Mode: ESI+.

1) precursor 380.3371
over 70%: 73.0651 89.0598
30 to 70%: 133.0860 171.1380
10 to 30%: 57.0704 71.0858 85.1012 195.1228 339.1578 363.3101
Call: Likely 3,6,9,12-Tetraoxatetracosan-1-ol, CCCCCCCCCCCCOCCOCCOCCOCCO or a close isomer (C20H42O5, [M+NH4]+). Retention time: 5.8 min.
Peak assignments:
  57.0704 C4H9+
  71.0858 C5H11+
  73.0651 C4H9O+
  85.1012 C6H13+
  171.1380 C10H19O2+
  195.1228 C8H19O5+
  363.3101 C20H43O5+
Candidates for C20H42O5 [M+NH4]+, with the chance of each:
  3,6,9,12-Tetraoxatetracosan-1-ol, CCCCCCCCCCCCOCCOCCOCCOCCO, p=0.76
  2-[2-[2-[2-(5-methylundecoxy)ethoxy]ethoxy]ethoxy]ethanol, CCCCCCC(C)CCCCOCCOCCOCCOCCO, p=0.05
  not listed, p=0.19

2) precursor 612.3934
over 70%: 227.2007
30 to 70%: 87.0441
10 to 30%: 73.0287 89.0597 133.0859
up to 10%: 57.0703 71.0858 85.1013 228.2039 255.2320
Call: Formula candidates: C29H58NO12+, score 0.23. By mass alone: 89.0597 C4H9O2+, 87.0441 C4H7O2+, 85.1013 C6H13+, 73.0287 C3H5O2+, 71.0858 C5H11+, 57.0703 C4H9+. Often a marker: 89.0597 (polyethylene glycol unit); isomers are possible. Retention time: 7.1 min.

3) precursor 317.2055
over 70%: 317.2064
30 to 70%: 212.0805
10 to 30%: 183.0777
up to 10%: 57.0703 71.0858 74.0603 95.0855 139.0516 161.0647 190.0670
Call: By mass alone: 95.0855 C7H11+, 74.0603 C3H8NO+, 71.0858 C5H11+, 57.0703 C4H9+. Retention time: 7.3 min.

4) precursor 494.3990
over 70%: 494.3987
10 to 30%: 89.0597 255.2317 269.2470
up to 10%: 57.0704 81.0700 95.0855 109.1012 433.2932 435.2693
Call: By mass alone: 109.1012 C8H13+, 95.0855 C7H11+, 89.0597 C4H9O2+, 81.0700 C6H9+, 57.0704 C4H9+. Often a marker: 89.0597 (polyethylene glycol unit); isomers are possible. Retention time: 7.5 min.

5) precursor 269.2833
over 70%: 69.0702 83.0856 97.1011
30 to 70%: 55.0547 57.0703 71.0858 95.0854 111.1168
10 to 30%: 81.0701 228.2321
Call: A weak lead: FOH 18:1, C18H36O, [M+H]+. Retention time: 7.6 min.
Peak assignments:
  55.0547 C4H7+
  57.0703 C4H9+
  69.0702 C5H9+
  71.0858 C5H11+
  81.0701 C6H9+
  83.0856 C6H11+
  95.0854 C7H11+
  97.1011 C7H13+
  111.1168 C8H15+

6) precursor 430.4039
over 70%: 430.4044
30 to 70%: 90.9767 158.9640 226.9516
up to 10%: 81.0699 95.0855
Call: By mass alone: 95.0855 C7H11+, 81.0699 C6H9+. Retention time: 8.3 min.

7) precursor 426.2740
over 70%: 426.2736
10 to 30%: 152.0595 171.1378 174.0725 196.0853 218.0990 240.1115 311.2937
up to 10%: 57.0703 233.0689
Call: By mass alone: 57.0703 C4H9+. Retention time: 8.5 min.

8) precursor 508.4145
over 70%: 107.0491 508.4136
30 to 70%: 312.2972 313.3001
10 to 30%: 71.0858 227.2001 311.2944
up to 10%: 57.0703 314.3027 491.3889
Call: Tentative composition C34H54NO2+. Retention time: 8.6 min.
Peak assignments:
  57.0703 C4H9+
  71.0858 C5H11+
  107.0491 C7H7O+
  227.2001 C14H27O2+
  311.2944 C20H39O2+
  491.3889 C34H51O2+
  508.4136 C34H54NO2+ precursor

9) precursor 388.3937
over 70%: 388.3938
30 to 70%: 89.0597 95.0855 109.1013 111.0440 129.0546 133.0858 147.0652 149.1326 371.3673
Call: Tentative composition C27H50N+. Retention time: 8.8 min.
Peak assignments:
  95.0855 C7H11+
  109.1013 C8H13+
  149.1326 C11H17+
  371.3673 C27H47+
  388.3938 C27H50N+ precursor

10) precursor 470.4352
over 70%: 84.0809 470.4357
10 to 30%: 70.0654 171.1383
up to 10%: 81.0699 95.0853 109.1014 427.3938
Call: Formula candidates: C32H56NO+, score 0.75. The first would be C32H55NO as [M+H]+. Assuming C32H56NO+: fragment formulas: 427.3938 C30H51O+, 109.1014 C8H13+, 95.0853 C7H11+, 84.0809 C5H10N+, 81.0699 C6H9+, 70.0654 C4H8N+. Retention time: 8.8 min.

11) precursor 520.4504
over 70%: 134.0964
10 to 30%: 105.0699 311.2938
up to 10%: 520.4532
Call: By mass alone: 134.0964 C9H12N+, 105.0699 C8H9+. Retention time: 9.1 min.

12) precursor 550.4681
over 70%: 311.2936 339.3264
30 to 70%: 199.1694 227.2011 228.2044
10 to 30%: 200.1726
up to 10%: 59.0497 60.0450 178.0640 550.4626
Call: Tentative composition C30H64NO7+. A better scan would help confirm this. Some main peaks are unassigned, so the spectrum may be mixed. Retention time: 9.2 min.

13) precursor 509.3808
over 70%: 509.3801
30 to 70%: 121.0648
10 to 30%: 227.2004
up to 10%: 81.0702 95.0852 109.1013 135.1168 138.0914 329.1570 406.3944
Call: Formula candidates: C30H53O6+, score 0.20. By mass alone: 135.1168 C10H15+, 109.1013 C8H13+, 95.0852 C7H11+, 81.0702 C6H9+. Retention time: 9.3 min.

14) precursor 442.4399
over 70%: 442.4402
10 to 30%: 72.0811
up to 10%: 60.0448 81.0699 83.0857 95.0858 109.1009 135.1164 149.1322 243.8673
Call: Ion C31H56N+, likely [M+H]+ of C31H55N; structure open. Retention time: 9.3 min.
Peak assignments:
  72.0811 C4H10N+
  81.0699 C6H9+
  83.0857 C6H11+
  95.0858 C7H11+
  109.1009 C8H13+
  135.1164 C10H15+
  149.1322 C11H17+
  442.4402 C31H56N+ precursor
Candidates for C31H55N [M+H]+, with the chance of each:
  CC(C)CCCC(C)C1CCC2C3CCC4CC(N5CCCC5)CCC4(C)C3CCC12C (in silico), p=0.11
  not listed, p=0.89

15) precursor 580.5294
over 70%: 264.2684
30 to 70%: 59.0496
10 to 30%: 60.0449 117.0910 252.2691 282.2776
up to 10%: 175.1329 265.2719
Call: Ion C36H70NO4+, likely [M+H]+ of C36H69NO4; structure open. Retention time: 9.4 min.
Peak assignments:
  59.0496 C3H7O+
  60.0449 C2H6NO+
  117.0910 C6H13O2+
  175.1329 C9H19O3+
  252.2691 C17H34N+
  264.2684 C18H34N+
  282.2776 C18H36NO+

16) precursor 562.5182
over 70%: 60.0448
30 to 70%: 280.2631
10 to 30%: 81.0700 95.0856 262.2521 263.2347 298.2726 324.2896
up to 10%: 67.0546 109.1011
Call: A weak lead: Cer 36:2;O3, C36H69NO4, [M+H-H2O]+. Retention time: 9.5 min.
Peak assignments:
  60.0448 C2H6NO+
  67.0546 C5H7+
  81.0700 C6H9+
  95.0856 C7H11+
  109.1011 C8H13+
  262.2521 C18H32N+
  280.2631 C18H34NO+
  298.2726 C18H36NO2+
  324.2896 C20H38NO2+

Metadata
Organism: Homo sapiens
Acquired on: Q Exactive
Study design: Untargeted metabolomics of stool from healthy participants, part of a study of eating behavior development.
Method: C18 RP-UHPLC, Q Exactive, positive mode
Material: stool
Clinical group: healthy
Extract: ethanol-water (9:1)
Project: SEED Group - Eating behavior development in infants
